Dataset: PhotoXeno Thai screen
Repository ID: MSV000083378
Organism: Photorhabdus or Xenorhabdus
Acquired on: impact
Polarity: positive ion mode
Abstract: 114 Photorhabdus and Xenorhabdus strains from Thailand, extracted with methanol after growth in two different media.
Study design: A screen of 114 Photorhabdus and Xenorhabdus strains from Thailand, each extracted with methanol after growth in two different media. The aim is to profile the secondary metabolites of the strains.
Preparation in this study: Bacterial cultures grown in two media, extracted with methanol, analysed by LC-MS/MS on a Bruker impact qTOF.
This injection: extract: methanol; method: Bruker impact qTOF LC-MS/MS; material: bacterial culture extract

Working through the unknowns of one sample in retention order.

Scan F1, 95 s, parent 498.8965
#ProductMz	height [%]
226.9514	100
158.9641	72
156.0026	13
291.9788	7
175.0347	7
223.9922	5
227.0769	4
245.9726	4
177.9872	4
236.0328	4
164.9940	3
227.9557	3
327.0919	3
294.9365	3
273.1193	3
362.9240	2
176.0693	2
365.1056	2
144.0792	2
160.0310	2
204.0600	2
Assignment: Likely inorganic or metal-containing ion. Confidence 0.80.

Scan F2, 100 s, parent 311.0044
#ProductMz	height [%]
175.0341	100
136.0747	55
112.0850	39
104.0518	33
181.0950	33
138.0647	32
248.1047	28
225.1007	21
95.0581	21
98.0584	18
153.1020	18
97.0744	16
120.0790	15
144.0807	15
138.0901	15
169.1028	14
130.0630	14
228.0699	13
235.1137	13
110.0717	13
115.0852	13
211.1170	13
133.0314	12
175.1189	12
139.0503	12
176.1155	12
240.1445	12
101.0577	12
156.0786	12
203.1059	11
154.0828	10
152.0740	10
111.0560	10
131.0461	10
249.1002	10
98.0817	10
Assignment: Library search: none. No formula scored well.

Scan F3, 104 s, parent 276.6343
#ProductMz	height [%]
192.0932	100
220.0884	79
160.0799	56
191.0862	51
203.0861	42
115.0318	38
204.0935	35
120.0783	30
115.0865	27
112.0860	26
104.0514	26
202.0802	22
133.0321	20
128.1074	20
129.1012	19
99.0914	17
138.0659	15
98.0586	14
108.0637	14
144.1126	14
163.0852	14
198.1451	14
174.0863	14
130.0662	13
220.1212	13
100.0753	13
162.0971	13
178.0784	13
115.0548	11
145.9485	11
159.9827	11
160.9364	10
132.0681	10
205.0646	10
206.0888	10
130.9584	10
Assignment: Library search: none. No formula scored well.

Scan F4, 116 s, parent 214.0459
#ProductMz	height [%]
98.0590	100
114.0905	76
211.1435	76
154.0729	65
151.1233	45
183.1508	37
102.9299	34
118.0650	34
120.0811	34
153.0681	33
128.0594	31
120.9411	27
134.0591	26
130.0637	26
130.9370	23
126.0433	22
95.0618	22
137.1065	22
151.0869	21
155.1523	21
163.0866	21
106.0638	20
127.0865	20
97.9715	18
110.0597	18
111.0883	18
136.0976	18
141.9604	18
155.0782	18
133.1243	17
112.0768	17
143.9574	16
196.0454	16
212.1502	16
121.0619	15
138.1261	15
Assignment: The ion is C10H9NNaO3+. Another ion of the same compound would help confirm this. Some main peaks are unassigned, so the spectrum may be mixed.

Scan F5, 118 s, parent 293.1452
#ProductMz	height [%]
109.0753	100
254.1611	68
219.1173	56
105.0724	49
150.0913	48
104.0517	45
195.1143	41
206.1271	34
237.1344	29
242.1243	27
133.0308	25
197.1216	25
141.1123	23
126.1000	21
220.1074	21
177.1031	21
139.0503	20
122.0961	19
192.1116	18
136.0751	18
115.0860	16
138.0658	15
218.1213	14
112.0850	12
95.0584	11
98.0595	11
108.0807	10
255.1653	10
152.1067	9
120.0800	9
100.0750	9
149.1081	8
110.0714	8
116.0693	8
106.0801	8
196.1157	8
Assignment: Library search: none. No formula scored well. Fragments with one fitting formula: 116.0693 C5H10NO2+, 115.0860 C5H11N2O+, 108.0807 C7H10N+.

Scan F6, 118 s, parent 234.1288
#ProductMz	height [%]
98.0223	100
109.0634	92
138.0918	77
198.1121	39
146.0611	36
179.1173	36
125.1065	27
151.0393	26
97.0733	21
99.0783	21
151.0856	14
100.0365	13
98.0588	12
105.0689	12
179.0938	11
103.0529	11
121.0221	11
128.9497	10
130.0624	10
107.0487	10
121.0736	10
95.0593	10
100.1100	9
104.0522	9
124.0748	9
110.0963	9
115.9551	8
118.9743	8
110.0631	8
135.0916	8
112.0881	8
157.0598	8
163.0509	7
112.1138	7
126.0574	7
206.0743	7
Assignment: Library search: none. No formula scored well. Fragments with one fitting formula: 110.0963 C7H12N+, 100.1100 C6H14N+.

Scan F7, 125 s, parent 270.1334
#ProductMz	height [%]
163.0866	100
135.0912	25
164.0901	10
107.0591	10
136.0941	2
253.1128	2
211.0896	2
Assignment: Tentatively Endralazine, NNc1cc2c(nn1)CCN(C(=O)c1ccccc1)C2 or a related isomer (C14H15N5O, [M+H]+). This scan alone may not settle the call. Confidence 0.52.
Peak formulas, by exact mass: 163.0866 C9H11N2O+ | 135.0912 C8H11N2+ | 107.0591 C6H7N2+

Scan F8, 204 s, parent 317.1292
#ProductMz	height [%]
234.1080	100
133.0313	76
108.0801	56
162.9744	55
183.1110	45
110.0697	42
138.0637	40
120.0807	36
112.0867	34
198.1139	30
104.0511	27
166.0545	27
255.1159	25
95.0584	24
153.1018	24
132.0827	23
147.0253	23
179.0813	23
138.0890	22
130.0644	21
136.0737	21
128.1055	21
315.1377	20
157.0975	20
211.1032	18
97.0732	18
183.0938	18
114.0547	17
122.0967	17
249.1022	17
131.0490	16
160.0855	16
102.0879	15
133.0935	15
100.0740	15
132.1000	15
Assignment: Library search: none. No formula scored well. Fragments with one fitting formula: 122.0967 C8H12N+.

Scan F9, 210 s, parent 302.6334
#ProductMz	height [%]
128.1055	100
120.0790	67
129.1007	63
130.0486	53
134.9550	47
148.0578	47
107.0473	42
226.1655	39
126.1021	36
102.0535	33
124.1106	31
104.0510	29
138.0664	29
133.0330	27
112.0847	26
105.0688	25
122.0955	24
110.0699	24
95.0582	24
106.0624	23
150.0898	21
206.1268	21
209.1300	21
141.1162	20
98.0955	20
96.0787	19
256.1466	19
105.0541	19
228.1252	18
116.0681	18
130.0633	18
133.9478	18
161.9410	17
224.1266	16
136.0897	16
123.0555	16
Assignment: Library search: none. No formula scored well. Fragments with one fitting formula: 102.0535 C4H8NO2+, 98.0955 C6H12N+.

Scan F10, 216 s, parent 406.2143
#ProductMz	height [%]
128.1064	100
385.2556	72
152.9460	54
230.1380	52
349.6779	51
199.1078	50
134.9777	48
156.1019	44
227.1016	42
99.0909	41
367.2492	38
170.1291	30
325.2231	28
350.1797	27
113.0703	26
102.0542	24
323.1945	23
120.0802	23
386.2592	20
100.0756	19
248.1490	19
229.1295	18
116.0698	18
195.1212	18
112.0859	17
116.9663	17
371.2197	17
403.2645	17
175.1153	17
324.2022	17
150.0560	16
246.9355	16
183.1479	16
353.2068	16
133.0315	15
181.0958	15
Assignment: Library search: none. No formula scored well. Fragments with one fitting formula: 116.0698 C5H10NO2+, 102.0542 C4H8NO2+, 99.0909 C5H11N2+.

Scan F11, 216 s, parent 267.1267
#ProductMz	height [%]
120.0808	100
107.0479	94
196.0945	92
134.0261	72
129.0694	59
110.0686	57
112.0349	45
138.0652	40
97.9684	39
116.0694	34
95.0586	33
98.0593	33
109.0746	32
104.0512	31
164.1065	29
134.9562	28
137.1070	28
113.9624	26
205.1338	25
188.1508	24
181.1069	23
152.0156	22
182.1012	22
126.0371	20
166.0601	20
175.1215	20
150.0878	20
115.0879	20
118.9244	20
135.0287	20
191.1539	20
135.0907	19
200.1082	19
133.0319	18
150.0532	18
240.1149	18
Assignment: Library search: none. No formula scored well. Neutral losses: HCN to 240.1149. Fragments with one fitting formula: 137.1070 C8H13N2+.

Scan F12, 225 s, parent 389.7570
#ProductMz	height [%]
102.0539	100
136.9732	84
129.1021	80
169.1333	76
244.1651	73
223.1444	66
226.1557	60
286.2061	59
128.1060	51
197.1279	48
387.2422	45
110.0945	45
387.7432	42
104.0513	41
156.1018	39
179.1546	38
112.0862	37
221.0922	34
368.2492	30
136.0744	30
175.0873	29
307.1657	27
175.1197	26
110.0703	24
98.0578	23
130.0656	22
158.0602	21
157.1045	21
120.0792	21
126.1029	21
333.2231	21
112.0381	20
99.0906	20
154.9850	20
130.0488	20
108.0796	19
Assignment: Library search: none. No formula scored well. Fragments with one fitting formula: 102.0539 C4H8NO2+, 99.0906 C5H11N2+.

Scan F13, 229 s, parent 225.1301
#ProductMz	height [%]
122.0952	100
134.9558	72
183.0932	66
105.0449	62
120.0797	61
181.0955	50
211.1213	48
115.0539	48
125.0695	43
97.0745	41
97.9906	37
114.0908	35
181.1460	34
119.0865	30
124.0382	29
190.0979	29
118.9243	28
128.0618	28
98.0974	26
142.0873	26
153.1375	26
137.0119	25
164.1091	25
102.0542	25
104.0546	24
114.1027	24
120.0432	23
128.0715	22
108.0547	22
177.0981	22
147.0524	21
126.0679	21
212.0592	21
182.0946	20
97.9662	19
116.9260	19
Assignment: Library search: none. No formula scored well. Fragments with one fitting formula: 102.0542 C4H8NO2+.

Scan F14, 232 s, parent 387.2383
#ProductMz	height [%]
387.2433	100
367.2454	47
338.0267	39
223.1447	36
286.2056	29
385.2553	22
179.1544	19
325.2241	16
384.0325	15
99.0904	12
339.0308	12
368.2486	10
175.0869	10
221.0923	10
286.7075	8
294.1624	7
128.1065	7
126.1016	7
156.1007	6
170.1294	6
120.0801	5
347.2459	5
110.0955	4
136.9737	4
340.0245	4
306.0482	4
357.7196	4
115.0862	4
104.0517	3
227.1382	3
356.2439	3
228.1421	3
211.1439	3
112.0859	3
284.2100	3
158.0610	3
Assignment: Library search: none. No formula scored well. Fragments with one fitting formula: 115.0862 C5H11N2O+, 99.0904 C5H11N2+.

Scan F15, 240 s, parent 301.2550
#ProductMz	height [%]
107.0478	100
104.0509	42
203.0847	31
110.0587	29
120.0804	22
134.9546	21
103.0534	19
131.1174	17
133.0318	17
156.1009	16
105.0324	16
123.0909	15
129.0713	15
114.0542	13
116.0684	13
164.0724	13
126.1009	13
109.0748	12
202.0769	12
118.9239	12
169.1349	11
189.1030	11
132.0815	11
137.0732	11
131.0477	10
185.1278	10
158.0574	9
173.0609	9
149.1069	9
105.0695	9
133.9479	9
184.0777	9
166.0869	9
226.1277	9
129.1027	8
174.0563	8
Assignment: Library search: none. No formula scored well. Fragments with one fitting formula: 116.0684 C5H10NO2+.

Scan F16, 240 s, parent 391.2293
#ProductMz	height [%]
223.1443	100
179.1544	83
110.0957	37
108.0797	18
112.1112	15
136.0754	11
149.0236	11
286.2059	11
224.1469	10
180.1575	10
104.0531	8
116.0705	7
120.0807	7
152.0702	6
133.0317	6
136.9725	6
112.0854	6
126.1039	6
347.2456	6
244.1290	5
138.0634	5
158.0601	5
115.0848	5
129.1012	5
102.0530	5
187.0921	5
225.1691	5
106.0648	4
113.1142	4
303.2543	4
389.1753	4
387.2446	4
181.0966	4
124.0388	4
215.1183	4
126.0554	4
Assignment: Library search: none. No formula scored well. Fragments with one fitting formula: 116.0705 C5H10NO2+, 112.1112 C7H14N+.
